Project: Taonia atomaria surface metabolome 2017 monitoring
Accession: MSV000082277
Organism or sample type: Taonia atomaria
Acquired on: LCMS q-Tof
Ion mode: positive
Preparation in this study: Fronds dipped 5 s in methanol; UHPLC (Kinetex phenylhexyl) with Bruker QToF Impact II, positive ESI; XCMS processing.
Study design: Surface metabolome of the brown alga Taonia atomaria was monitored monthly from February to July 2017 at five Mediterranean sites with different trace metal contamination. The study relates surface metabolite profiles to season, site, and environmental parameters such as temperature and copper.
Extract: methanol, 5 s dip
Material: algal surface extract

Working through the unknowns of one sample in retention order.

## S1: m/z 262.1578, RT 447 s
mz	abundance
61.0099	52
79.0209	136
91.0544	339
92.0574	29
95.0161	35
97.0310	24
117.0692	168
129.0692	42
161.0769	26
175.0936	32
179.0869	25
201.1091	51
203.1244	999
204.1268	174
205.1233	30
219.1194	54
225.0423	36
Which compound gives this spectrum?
By mass alone: 117.0692 C9H9+, 91.0544 C7H7+. Formula: undetermined. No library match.

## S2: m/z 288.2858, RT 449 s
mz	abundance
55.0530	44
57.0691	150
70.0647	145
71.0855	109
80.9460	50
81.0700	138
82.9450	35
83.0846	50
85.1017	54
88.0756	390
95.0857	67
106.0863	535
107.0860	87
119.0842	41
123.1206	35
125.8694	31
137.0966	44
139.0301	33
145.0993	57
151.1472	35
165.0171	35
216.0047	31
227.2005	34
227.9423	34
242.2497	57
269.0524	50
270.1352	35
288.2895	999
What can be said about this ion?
Ion formula probably C17H38NO2+. A better scan would help confirm this.
Fragment ions: 57.0691: C4H9+ | 71.0855: C5H11+ | 81.0700: C6H9+ | 83.0846: C6H11+ | 85.1017: C6H13+ | 95.0857: C7H11+ (C10H27NO2 lost) | 107.0860: C8H11+ (C9H27NO2 lost) | 151.1472: C11H19+ (C6H19NO2 lost) | 288.2895: precursor

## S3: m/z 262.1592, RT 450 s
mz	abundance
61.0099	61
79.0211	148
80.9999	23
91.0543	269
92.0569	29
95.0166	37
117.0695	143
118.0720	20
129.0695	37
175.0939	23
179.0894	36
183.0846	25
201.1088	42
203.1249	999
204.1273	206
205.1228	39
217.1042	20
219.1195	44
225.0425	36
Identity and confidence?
By mass alone: 117.0695 C9H9+, 91.0543 C7H7+. Formula: undetermined. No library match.

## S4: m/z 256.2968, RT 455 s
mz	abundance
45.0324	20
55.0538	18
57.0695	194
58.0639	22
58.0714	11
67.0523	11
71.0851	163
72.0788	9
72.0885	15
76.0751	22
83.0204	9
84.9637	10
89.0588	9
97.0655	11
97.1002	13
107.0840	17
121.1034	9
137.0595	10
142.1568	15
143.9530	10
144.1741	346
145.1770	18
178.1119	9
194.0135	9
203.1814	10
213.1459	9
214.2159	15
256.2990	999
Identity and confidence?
Ion formula probably C17H38N+. A better scan would help confirm this.
Fragment ions: 55.0538: C4H7+ | 57.0695: C4H9+ (C13H29N lost) | 71.0851: C5H11+ (C12H27N lost) | 144.1741: C9H22N+ (C8H16 lost) | 256.2990: precursor

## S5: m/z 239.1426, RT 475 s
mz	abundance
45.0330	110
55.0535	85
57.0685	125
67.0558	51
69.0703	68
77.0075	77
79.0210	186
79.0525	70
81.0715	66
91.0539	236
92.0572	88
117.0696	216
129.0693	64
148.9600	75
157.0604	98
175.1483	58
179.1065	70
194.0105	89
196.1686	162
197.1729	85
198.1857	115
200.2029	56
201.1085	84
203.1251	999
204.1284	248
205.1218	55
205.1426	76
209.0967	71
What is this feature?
By mass alone: 129.0693 C10H9+, 117.0696 C9H9+, 91.0539 C7H7+, 69.0703 C5H9+, 55.0535 C4H7+, 45.0330 C2H5O+. Formula: undetermined. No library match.

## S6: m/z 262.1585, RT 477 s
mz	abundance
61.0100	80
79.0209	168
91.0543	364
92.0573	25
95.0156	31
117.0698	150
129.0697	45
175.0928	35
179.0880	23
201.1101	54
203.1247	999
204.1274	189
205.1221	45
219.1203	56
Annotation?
By mass alone: 117.0698 C9H9+, 91.0543 C7H7+. Formula: undetermined. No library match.

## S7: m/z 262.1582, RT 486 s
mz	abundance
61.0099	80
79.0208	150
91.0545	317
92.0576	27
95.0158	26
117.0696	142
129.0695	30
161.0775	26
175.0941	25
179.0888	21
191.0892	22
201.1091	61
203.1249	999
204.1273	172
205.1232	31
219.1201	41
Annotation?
By mass alone: 117.0696 C9H9+, 91.0545 C7H7+. Formula: undetermined. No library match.

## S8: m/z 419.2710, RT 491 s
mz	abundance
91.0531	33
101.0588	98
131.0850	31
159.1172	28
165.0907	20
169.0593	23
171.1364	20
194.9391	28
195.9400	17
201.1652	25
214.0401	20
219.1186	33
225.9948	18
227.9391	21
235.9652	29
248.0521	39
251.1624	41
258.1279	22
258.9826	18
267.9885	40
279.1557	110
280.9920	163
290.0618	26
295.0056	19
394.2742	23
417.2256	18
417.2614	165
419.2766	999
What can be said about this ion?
By mass alone: 159.1172 C12H15+, 131.0850 C10H11+. Formula: undetermined. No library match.

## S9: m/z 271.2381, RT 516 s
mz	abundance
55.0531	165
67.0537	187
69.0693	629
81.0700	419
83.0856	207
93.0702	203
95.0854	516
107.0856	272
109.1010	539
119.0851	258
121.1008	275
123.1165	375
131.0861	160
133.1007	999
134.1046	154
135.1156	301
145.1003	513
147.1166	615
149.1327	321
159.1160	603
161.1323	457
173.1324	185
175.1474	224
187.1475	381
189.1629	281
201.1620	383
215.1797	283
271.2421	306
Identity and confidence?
Ion formula probably C20H31+.
Fragment ions: 67.0537: C5H7+ | 69.0693: C5H9+ | 81.0700: C6H9+ (C14H22 lost) | 83.0856: C6H11+ (C14H20 lost) | 93.0702: C7H9+ (C13H22 lost) | 95.0854: C7H11+ (C13H20 lost) | 107.0856: C8H11+ (C12H20 lost) | 109.1010: C8H13+ (C12H18 lost) | 119.0851: C9H11+ (C11H20 lost) | 121.1008: C9H13+ (C11H18 lost) | 123.1165: C9H15+ (C11H16 lost) | 131.0861: C10H11+ (C10H20 lost) | 133.1007: C10H13+ (C10H18 lost) | 145.1003: C11H13+ (C9H18 lost) | 147.1166: C11H15+ (C9H16 lost) | 149.1327: C11H17+ (C9H14 lost) | 159.1160: C12H15+ (C8H16 lost) | 161.1323: C12H17+ (C8H14 lost) | 173.1324: C13H17+ (C7H14 lost) | 175.1474: C13H19+ (C7H12 lost) | 187.1475: C14H19+ (C6H12 lost) | 189.1629: C14H21+ (C6H10 lost) | 215.1797: C16H23+ (C4H8 lost) | 271.2421: precursor

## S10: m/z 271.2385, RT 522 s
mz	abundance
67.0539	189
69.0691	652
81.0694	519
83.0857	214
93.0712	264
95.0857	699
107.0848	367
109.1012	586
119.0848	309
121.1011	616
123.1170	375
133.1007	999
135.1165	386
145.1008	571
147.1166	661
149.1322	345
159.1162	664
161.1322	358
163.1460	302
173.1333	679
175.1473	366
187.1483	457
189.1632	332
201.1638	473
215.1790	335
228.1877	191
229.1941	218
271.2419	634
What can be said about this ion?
Ion formula C20H31+; adduct and structure open. A better scan would help confirm this.
Fragment ions: 67.0539: C5H7+ | 69.0691: C5H9+ | 81.0694: C6H9+ (C14H22 lost) | 83.0857: C6H11+ (C14H20 lost) | 95.0857: C7H11+ (C13H20 lost) | 107.0848: C8H11+ (C12H20 lost) | 109.1012: C8H13+ (C12H18 lost) | 119.0848: C9H11+ (C11H20 lost) | 121.1011: C9H13+ (C11H18 lost) | 123.1170: C9H15+ (C11H16 lost) | 133.1007: C10H13+ (C10H18 lost) | 135.1165: C10H15+ (C10H16 lost) | 145.1008: C11H13+ (C9H18 lost) | 147.1166: C11H15+ (C9H16 lost) | 149.1322: C11H17+ (C9H14 lost) | 159.1162: C12H15+ (C8H16 lost) | 161.1322: C12H17+ (C8H14 lost) | 173.1333: C13H17+ (C7H14 lost) | 175.1473: C13H19+ (C7H12 lost) | 187.1483: C14H19+ (C6H12 lost) | 189.1632: C14H21+ (C6H10 lost) | 201.1638: C15H21+ (C5H10 lost) | 215.1790: C16H23+ (C4H8 lost) | 228.1877: C17H24+• | 229.1941: C17H25+ (C3H6 lost) | 271.2419: precursor

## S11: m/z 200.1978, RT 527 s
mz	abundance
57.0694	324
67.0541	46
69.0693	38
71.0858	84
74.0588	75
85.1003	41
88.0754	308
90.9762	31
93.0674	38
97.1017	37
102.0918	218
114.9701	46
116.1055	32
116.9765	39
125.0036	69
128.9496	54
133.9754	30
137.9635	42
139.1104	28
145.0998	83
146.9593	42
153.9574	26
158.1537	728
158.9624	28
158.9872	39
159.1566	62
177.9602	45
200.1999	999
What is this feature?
Likely formula C12H25NO ([M+H]+, ion C12H26NO+).
Fragment ions: 57.0694: C4H9+ (C8H17NO lost) | 67.0541: C5H7+ (C7H19NO lost) | 69.0693: C5H9+ (C7H17NO lost) | 71.0858: C5H11+ (C7H15NO lost) | 85.1003: C6H13+ (C6H13NO lost) | 88.0754: C4H10NO+ (C8H16 lost) | 97.1017: C7H13+ (C5H13NO lost) | 102.0918: C5H12NO+ (C7H14 lost) | 158.1537: C9H20NO+ (C3H6 lost) | 200.1999: precursor

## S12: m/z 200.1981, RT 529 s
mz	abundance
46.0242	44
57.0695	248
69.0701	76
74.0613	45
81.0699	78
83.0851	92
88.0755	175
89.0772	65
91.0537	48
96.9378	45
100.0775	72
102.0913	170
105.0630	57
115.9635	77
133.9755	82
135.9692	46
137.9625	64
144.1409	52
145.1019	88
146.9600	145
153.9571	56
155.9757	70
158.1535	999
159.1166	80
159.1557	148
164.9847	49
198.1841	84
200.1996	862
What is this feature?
Likely formula C12H25NO ([M+H]+, ion C12H26NO+).
Fragment ions: 57.0695: C4H9+ (C8H17NO lost) | 69.0701: C5H9+ (C7H17NO lost) | 81.0699: C6H9+ (C6H17NO lost) | 83.0851: C6H11+ (C6H15NO lost) | 88.0755: C4H10NO+ (C8H16 lost) | 102.0913: C5H12NO+ (C7H14 lost) | 158.1535: C9H20NO+ (C3H6 lost) | 200.1996: precursor

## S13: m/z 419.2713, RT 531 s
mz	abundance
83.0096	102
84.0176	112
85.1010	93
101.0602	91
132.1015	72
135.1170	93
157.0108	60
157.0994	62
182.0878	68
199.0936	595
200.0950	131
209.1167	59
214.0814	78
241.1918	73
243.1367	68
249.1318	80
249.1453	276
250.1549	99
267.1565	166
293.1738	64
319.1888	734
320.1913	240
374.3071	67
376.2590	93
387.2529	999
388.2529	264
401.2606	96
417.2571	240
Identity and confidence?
By mass alone: 135.1170 C10H15+, 101.0602 C5H9O2+, 85.1010 C6H13+. Formula: undetermined. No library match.

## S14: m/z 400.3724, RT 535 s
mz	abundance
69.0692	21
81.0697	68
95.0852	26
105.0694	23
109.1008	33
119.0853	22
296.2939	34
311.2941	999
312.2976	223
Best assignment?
[M]+ of C24H50NO3; a weak lead is 2-hydroxyethyl-dimethyl-(2-octadecanoyloxyethyl)azanium, CCCCCCCCCCCCCCCCCC(=O)OCC[N+](C)(C)CCO or something close to it.
Candidates for C24H50NO3 [M]+, with the chance of each: 0.57 2-hydroxyethyl-dimethyl-(2-octadecanoyloxyethyl)azanium, CCCCCCCCCCCCCCCCCC(=O)OCC[N+](C)(C)CCO | 0.43 not listed
Fragment ions: 81.0697: C6H9+ | 311.2941: C20H39O2+ (C4H11NO lost)

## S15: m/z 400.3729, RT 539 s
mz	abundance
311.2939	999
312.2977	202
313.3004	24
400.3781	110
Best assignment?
[M]+ of C24H50NO3; a weak lead is 2-hydroxyethyl-dimethyl-(2-octadecanoyloxyethyl)azanium, CCCCCCCCCCCCCCCCCC(=O)OCC[N+](C)(C)CCO or something close to it.
Candidates for C24H50NO3 [M]+, with the chance of each: 0.59 2-hydroxyethyl-dimethyl-(2-octadecanoyloxyethyl)azanium, CCCCCCCCCCCCCCCCCC(=O)OCC[N+](C)(C)CCO | 0.41 not listed
Fragment ions: 311.2939: C20H39O2+ (C4H11NO lost) | 400.3781: precursor

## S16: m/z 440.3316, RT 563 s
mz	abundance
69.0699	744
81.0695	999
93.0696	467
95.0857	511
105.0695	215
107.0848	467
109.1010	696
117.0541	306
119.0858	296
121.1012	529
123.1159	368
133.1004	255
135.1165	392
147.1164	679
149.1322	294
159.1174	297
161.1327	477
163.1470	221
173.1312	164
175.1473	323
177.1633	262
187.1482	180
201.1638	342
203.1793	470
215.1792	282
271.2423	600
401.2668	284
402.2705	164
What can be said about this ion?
By mass alone: 161.1327 C12H17+, 159.1174 C12H15+, 149.1322 C11H17+, 147.1164 C11H15+, 135.1165 C10H15+, 133.1004 C10H13+, 123.1159 C9H15+, 121.1012 C9H13+, 119.0858 C9H11+, 117.0541 C5H9O3+, 109.1010 C8H13+, 107.0848 C8H11+, 105.0695 C8H9+, 95.0857 C7H11+, 93.0696 C7H9+, 81.0695 C6H9+, 69.0699 C5H9+. Candidate ion formulas, none certain: C25H46NO5+ (score 0.30, explains 90%); C29H46NS+ (score 0.08, explains 92%). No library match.

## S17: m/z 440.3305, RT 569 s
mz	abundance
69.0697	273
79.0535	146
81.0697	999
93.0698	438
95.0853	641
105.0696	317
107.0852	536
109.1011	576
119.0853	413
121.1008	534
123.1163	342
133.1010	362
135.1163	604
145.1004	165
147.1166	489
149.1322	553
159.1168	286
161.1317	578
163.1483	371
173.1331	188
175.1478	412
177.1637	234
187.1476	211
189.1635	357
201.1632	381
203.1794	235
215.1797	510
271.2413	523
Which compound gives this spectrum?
By mass alone: 173.1331 C13H17+, 163.1483 C12H19+, 161.1317 C12H17+, 159.1168 C12H15+, 149.1322 C11H17+, 147.1166 C11H15+, 145.1004 C11H13+, 135.1163 C10H15+, 133.1010 C10H13+, 123.1163 C9H15+, 121.1008 C9H13+, 119.0853 C9H11+, 109.1011 C8H13+, 107.0852 C8H11+, 105.0696 C8H9+, 95.0853 C7H11+, 93.0698 C7H9+, 81.0697 C6H9+, 79.0535 C6H7+, 69.0697 C5H9+. Candidate ion formulas, none certain: C32H42N+ (score 0.33, explains 100%). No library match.

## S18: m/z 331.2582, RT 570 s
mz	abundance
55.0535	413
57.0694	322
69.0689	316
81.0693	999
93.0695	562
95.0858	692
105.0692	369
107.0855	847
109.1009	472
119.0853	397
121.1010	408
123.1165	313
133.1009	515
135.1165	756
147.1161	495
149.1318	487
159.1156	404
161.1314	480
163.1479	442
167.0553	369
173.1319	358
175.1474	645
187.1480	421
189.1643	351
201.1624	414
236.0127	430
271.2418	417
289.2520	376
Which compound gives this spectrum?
Likely formula C22H34O2 ([M+H]+, ion C22H35O2+).
Fragment ions: 55.0535: C4H7+ | 57.0694: C4H9+ | 69.0689: C5H9+ | 81.0693: C6H9+ | 93.0695: C7H9+ | 95.0858: C7H11+ | 105.0692: C8H9+ | 107.0855: C8H11+ | 109.1009: C8H13+ | 119.0853: C9H11+ | 121.1010: C9H13+ | 123.1165: C9H15+ | 133.1009: C10H13+ (C12H22O2 lost) | 135.1165: C10H15+ (C12H20O2 lost) | 147.1161: C11H15+ (C11H20O2 lost) | 149.1318: C11H17+ (C11H18O2 lost) | 161.1314: C12H17+ (C10H18O2 lost) | 163.1479: C12H19+ (C10H16O2 lost) | 173.1319: C13H17+ (C9H18O2 lost) | 175.1474: C13H19+ (C9H16O2 lost) | 187.1480: C14H19+ (C8H16O2 lost) | 189.1643: C14H21+ (C8H14O2 lost) | 201.1624: C15H21+ (C7H14O2 lost) | 271.2418: C20H31+ (C2H4O2 lost) | 289.2520: C20H33O+ (C2H2O lost)

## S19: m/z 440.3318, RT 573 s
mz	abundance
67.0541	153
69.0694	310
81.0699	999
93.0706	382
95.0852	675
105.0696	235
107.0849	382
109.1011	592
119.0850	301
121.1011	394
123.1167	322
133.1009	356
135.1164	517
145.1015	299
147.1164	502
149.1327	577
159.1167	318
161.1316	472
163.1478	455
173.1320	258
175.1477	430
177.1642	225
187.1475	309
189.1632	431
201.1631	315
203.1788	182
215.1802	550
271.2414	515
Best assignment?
By mass alone: 173.1320 C13H17+, 163.1478 C12H19+, 161.1316 C12H17+, 159.1167 C12H15+, 149.1327 C11H17+, 147.1164 C11H15+, 145.1015 C11H13+, 135.1164 C10H15+, 133.1009 C10H13+, 123.1167 C9H15+, 121.1011 C9H13+, 119.0850 C9H11+, 109.1011 C8H13+, 107.0849 C8H11+, 105.0696 C8H9+, 95.0852 C7H11+, 93.0706 C7H9+, 81.0699 C6H9+, 69.0694 C5H9+, 67.0541 C5H7+. Candidate ion formulas, none certain: C25H46NO5+ (score 0.42, explains 95%); C29H46NS+ (score 0.11, explains 100%). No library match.
